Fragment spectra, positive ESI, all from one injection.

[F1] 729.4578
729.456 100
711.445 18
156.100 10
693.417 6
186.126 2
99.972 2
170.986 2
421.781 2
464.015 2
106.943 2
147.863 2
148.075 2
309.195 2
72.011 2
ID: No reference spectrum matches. No confident formula. Mass differences fit H2O to 711.445. By mass alone: 156.100 C8H14NO2+. It comes off at 438 s.

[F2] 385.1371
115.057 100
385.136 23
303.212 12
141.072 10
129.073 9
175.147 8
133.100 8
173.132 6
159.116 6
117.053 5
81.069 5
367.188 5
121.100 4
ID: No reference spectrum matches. Formula candidates: C23H26ClOS+ 0.09. By mass alone: 173.132 C13H17+, 159.116 C12H15+, 133.100 C10H13+, 81.069 C6H9+. It comes off at 435 s.

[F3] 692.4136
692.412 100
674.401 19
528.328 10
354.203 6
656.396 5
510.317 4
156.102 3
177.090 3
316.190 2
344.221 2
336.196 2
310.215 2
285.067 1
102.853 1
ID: Ion formula probably C41H58NO8+. It comes off at 462 s.
Annotated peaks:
m/z 156.102 C8H14NO2+
m/z 177.090 C11H13O2+
m/z 310.215 C21H28NO+
m/z 354.203 C22H28NO3+
m/z 510.317 C31H44NO5+ (loss of C10H14O3)
m/z 528.328 C31H46NO6+ (loss of C10H12O2)
m/z 674.401 C41H56NO7+ (loss of H2O)
m/z 692.412 precursor

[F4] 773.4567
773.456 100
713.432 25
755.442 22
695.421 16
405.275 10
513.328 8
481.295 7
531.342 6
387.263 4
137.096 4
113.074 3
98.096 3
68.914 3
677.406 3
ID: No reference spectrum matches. No confident formula. Mass differences fit H2O to 755.442, C2H4O2 to 713.432. By mass alone: 137.096 C9H13O+, 98.096 C6H12N+. It comes off at 447 s.

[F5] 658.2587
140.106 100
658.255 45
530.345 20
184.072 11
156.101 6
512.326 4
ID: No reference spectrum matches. No confident formula. By mass alone: 156.101 C8H14NO2+, 140.106 C8H14NO+. It comes off at 443 s.

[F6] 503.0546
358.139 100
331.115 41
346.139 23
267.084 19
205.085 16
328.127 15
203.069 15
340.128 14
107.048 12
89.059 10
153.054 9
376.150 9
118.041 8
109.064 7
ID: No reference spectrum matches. No confident formula. By mass alone: 109.064 C7H9O+, 107.048 C7H7O+, 89.059 C4H9O2+. It comes off at 460 s.

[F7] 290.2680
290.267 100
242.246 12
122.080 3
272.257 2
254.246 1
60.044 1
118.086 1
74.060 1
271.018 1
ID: [M+H]+ of C16H35NO3; a weak lead is N,N-bis(2-hydroxyethyl)dodecan-1-amine oxide, CCCCCCCCCCCC[N+]([O-])(CCO)CCO or something close to it. Likely class: Organonitrogen compounds. It comes off at 446 s.
Chance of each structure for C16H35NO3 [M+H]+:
N,N-bis(2-hydroxyethyl)dodecan-1-amine oxide, CCCCCCCCCCCC[N+]([O-])(CCO)CCO 65%
none of these 35%
Annotated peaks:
m/z 60.044 C2H6NO+
m/z 74.060 C3H8NO+
m/z 118.086 C5H12NO2+ (loss of C11H24O)
m/z 122.080 C4H12NO3+ (loss of C12H24)
m/z 242.246 C15H32NO+ (loss of CH4O2)
m/z 254.246 C16H32NO+ (loss of 2 H2O)
m/z 272.257 C16H34NO2+ (loss of H2O)
m/z 290.267 precursor

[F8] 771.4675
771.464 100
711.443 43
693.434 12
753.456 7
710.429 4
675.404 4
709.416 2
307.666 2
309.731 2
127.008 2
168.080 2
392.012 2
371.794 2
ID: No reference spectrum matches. No confident formula. Mass differences fit H2O to 753.456, C2H4O2 to 711.443. It comes off at 453 s.

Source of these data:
Source given for the study: environmental samples
MS platform: LTQ Orbitrap Elite
Study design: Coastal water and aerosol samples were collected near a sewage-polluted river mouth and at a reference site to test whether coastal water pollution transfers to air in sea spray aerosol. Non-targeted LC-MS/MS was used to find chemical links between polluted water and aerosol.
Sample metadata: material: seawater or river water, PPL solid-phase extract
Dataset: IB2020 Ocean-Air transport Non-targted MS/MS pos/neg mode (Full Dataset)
